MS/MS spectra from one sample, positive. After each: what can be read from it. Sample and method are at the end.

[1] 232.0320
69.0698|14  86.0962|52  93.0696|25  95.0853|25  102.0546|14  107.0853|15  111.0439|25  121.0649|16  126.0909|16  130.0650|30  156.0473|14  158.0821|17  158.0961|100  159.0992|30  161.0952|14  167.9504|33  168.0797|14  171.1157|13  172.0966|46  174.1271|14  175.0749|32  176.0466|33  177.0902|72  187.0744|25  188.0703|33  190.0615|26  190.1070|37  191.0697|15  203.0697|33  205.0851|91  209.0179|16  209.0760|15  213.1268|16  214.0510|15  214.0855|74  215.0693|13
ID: Small ions: 111.0439 C6H7O2+. No confident formula. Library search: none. RT = 1.9 min

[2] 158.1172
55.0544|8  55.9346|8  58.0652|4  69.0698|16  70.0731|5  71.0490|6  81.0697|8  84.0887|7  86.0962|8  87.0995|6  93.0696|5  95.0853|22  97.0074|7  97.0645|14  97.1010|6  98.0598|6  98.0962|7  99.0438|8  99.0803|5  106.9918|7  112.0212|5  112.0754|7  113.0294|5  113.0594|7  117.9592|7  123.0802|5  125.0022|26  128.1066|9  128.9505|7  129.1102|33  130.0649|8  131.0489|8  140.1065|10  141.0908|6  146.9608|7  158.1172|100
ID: The ion is C8H16NO2+. Confidence 0.98. RT = 2.4 min.
Peak formulas, by exact mass: 158.1172 C8H16NO2+ (precursor); 141.0908 C8H13O2+ (NH3 lost); 123.0802 C8H11O+ (H2O + NH3 lost); 113.0594 C6H9O2+ (C2H7N lost); 99.0803 C6H11O+ (C2H5NO lost); 99.0438 C5H7O2+ (C3H9N lost); 97.1010 C7H13+ (CH3NO2 lost); 97.0645 C6H9O+ (C2H7NO lost); 95.0853 C7H11+ (CH5NO2 lost); 93.0696 C7H9+ (CH7NO2 lost); 81.0697 C6H9+ (C2H7NO2 lost); 71.0490 C4H7O+ (C4H9NO lost); 69.0698 C5H9+ (C3H7NO2 lost); 55.0544 C4H7+

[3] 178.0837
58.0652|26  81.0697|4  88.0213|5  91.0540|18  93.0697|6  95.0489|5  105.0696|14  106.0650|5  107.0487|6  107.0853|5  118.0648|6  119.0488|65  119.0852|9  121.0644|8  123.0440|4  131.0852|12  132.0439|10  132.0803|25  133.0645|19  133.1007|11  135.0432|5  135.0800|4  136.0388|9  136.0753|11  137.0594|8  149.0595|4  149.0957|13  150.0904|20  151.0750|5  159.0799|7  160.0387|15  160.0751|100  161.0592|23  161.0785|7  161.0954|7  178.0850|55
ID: The ion is C8H13NNaO2+. This ion alone may not settle the call. RT = 2.5 min

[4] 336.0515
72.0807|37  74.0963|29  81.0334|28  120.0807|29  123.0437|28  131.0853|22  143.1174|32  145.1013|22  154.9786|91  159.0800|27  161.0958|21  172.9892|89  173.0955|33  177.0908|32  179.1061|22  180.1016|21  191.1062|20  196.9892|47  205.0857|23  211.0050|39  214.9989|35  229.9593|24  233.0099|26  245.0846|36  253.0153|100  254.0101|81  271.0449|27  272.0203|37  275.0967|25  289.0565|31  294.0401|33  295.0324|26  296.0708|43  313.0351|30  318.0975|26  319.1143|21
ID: Precursor loses C2H2O to 294.0401. Small ions: 131.0853 C10H11+, 123.0437 C7H7O2+, 120.0807 C8H10N+, 81.0334 C5H5O+, 74.0963 C4H12N+, 72.0807 C4H10N+. Possible markers: 120.0807 (phenylalanine immonium). No confident formula. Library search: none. RT = 2.8 min

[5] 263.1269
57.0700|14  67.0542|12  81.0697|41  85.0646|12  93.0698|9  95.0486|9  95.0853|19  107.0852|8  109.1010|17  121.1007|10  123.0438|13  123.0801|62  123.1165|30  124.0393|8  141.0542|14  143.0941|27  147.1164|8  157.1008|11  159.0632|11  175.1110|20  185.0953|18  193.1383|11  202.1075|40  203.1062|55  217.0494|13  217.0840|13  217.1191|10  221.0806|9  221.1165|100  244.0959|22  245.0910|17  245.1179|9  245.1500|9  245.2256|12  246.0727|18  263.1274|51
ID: Likely formula C15H18O4 ([M+H]+, ion C15H19O4+). Confidence 0.88. RT = 2.8 min.
Peak formulas, by exact mass: 263.1274 C15H19O4+ (precursor); 221.1165 C13H17O3+ (C2H2O lost); 221.0806 C12H13O4+ (C3H6 lost); 203.1062 C13H15O2+ (C2H4O2 lost); 185.0953 C13H13O+ (C2H6O3 lost); 175.1110 C12H15O+ (C3H4O3 lost); 157.1008 C12H13+; 147.1164 C11H15+; 141.0542 C7H9O3+; 123.1165 C9H15+; 123.0801 C8H11O+; 123.0438 C7H7O2+; 121.1007 C9H13+; 109.1010 C8H13+; 107.0852 C8H11+; 95.0853 C7H11+; 95.0486 C6H7O+; 93.0698 C7H9+; 85.0646 C5H9O+; 81.0697 C6H9+; 67.0542 C5H7+; 57.0700 C4H9+

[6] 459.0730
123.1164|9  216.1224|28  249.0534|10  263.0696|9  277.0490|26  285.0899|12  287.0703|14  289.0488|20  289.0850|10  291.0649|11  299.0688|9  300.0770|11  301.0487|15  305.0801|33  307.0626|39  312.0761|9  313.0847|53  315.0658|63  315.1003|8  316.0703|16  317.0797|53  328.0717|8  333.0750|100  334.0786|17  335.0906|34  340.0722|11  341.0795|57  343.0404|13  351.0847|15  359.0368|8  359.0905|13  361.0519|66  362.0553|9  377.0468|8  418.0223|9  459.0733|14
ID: Small ions: 123.1164 C9H15+. No confident formula. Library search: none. RT = 2.9 min

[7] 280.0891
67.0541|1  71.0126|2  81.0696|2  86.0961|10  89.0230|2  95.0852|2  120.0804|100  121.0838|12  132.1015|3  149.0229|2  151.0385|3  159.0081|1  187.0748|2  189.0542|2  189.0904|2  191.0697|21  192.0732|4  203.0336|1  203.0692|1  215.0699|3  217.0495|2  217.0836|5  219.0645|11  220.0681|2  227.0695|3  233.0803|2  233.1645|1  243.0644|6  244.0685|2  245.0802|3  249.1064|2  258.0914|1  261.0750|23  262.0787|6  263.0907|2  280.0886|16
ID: Small ions: 86.0961 C5H12N+. No confident formula. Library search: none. RT = 2.9 min

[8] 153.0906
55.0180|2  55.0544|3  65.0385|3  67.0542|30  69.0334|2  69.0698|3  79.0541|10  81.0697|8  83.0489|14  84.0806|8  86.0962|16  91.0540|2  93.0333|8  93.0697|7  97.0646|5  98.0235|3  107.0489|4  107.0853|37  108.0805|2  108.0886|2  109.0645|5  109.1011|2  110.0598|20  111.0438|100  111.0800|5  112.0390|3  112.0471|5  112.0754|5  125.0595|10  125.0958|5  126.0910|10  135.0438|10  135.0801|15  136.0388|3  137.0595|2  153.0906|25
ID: Precursor loses H2O to 135.0801, C2H4 to 125.0595, C3H6 to 111.0438, CH2O2 to 107.0853. Small ions: 135.0801 C9H11O+, 125.0958 C8H13O+, 125.0595 C7H9O2+, 112.0754 C6H10NO+, 111.0438 C6H7O2+, 110.0598 C6H8NO+, 109.0645 C7H9O+, 107.0853 C8H11+, 93.0697 C7H9+, 93.0333 C6H5O+, 84.0806 C5H10N+, 83.0489 C5H7O+, 81.0697 C6H9+, 79.0541 C6H7+, 67.0542 C5H7+. No confident formula. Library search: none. RT = 3.0 min

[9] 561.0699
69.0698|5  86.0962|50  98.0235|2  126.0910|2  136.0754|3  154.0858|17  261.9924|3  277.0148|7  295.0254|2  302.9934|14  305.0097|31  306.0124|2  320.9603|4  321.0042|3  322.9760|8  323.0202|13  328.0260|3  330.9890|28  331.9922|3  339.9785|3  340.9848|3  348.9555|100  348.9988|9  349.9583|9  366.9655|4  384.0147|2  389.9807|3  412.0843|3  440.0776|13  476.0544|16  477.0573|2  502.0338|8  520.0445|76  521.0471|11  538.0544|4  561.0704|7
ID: Small ions: 154.0858 C8H12NO2+, 86.0962 C5H12N+. Possible markers: 86.0962 (leucine or isoleucine immonium). No confident formula. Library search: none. RT = 3.0 min

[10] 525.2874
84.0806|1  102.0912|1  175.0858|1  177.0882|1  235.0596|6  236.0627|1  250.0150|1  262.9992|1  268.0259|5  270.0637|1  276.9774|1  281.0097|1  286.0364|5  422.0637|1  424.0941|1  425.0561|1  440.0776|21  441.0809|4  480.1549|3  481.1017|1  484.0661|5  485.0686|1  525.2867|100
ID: Tentative composition C22H46NaO12+. This ion alone may not settle the call. RT = 3.1 min

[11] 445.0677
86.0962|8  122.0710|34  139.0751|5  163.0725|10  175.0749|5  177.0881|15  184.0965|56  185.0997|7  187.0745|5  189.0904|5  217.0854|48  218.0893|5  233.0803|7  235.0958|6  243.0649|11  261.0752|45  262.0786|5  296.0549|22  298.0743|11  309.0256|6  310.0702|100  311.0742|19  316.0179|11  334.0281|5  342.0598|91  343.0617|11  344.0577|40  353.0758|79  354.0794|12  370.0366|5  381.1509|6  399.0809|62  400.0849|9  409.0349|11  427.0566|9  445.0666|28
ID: Small ions: 139.0751 C8H11O2+, 122.0710 C6H8N3+, 86.0962 C5H12N+. Formula candidates: C15H18ClN6O6S+ (score 0.16, explains 91%). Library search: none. RT = 3.5 min

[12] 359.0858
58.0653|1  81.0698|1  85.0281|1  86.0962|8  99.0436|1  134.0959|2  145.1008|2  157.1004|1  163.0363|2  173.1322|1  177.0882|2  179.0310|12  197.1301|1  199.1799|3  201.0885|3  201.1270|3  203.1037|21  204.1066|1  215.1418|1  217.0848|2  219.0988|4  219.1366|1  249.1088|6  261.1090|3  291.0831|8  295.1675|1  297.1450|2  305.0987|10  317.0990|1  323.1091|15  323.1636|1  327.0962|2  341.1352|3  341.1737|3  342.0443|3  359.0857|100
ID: Precursor loses HCl to 323.1091, H3PO4 to 261.1090. Small ions: 157.1004 C12H13+, 145.1008 C11H13+, 134.0959 C9H12N+, 99.0436 C5H7O2+, 86.0962 C5H12N+, 85.0281 C4H5O2+, 81.0698 C6H9+, 58.0653 C3H8N+. Possible markers: 86.0962 (leucine or isoleucine immonium). No confident formula. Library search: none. RT = 3.6 min

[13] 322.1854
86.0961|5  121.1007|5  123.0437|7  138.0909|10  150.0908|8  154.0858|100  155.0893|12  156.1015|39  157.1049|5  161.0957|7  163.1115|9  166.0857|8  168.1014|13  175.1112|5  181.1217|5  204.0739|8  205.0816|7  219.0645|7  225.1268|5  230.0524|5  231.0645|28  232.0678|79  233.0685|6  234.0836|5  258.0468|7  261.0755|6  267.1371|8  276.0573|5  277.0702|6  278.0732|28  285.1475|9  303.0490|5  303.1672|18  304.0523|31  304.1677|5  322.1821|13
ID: Tentative composition C14H28NO7+. This ion alone may not settle the call. Confidence 0.72. RT = 3.8 min.
Peak formulas, by exact mass: 322.1821 C14H28NO7+ (precursor); 181.1217 C11H17O2+; 175.1112 C12H15O+; 168.1014 C9H14NO2+; 166.0857 C9H12NO2+; 163.1115 C11H15O+; 161.0957 C11H13O+; 156.1015 C8H14NO2+; 154.0858 C8H12NO2+; 150.0908 C9H12NO+; 138.0909 C8H12NO+; 123.0437 C7H7O2+; 121.1007 C9H13+; 86.0961 C5H12N+

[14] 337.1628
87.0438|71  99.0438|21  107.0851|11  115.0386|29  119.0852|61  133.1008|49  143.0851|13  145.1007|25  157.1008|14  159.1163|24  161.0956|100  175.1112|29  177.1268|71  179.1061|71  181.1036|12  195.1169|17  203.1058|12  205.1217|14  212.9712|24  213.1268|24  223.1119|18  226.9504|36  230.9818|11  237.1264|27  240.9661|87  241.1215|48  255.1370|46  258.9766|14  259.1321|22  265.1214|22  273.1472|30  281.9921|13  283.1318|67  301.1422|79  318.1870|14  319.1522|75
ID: Likely formula C18H24O6 ([M+H]+, ion C18H25O6+). Confidence 0.75. RT = 4.6 min.
Possible structures for C18H24O6 [M+H]+ (probability): Dihydrotetrodecamycin, CC1OC(=O)C2=C1OC1C(O)C3(O)CCCCC3C(C)(C2=O)C1C: 0.05; CC(CCC(=O)O)C1=CCC2(C)OC3=C(CC12)C(=O)C(O)CC3O (in silico): 0.03; none of these: 0.92
Peak formulas, by exact mass: 319.1522 C18H23O5+ (H2O lost); 301.1422 C18H21O4+ (2 H2O lost); 283.1318 C18H19O3+ (3 H2O lost); 273.1472 C17H21O3+ (CH2O2 + H2O lost); 265.1214 C18H17O2+ (H8O4 lost); 259.1321 C16H19O3+ (C2H6O3 lost); 255.1370 C17H19O2+ (CH6O4 lost); 241.1215 C16H17O2+ (C2H8O4 lost); 237.1264 C17H17O+; 223.1119 C16H15O+; 213.1268 C15H17O+; 205.1217 C13H17O2+; 203.1058 C13H15O2+; 195.1169 C15H15+; 179.1061 C11H15O2+; 177.1268 C12H17O+; 175.1112 C12H15O+; 161.0956 C11H13O+; 159.1163 C12H15+; 157.1008 C12H13+; 145.1007 C11H13+; 143.0851 C11H11+; 133.1008 C10H13+; 119.0852 C9H11+; 115.0386 C5H7O3+; 107.0851 C8H11+; 99.0438 C5H7O2+; 87.0438 C4H7O2+

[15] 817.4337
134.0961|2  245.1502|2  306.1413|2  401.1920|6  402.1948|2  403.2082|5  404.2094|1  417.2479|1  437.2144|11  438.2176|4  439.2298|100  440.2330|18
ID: Tentative composition C48H62N2NaO8+. This ion alone may not settle the call. Confidence 0.53. RT = 4.6 min.
Peak formulas, by exact mass: 439.2298 C21H36NaO8+; 403.2082 C21H32NaO6+

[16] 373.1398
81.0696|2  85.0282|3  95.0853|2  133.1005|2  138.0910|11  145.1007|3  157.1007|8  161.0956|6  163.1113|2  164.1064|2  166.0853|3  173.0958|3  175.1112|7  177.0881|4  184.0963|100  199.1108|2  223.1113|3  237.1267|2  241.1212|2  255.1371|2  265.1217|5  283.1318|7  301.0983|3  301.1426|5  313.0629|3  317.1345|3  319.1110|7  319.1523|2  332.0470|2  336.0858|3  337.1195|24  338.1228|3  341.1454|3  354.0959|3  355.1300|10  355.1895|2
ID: Precursor loses H2O to 355.1300, 2 H2O to 337.1195. Small ions: 157.1007 C12H13+, 138.0910 C8H12NO+. No confident formula. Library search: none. RT = 4.7 min

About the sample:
Organism or sample type: Alternaria
Mass spectrometer: Q Exactive
Preparation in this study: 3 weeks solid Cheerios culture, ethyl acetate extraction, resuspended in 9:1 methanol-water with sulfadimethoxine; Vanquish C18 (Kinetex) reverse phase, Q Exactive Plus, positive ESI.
Material: fungal culture extract
Time: 3 weeks
Method: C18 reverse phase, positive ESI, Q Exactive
Extract: ethyl acetate
Study: Chemical and Genetic Fungal Diversity
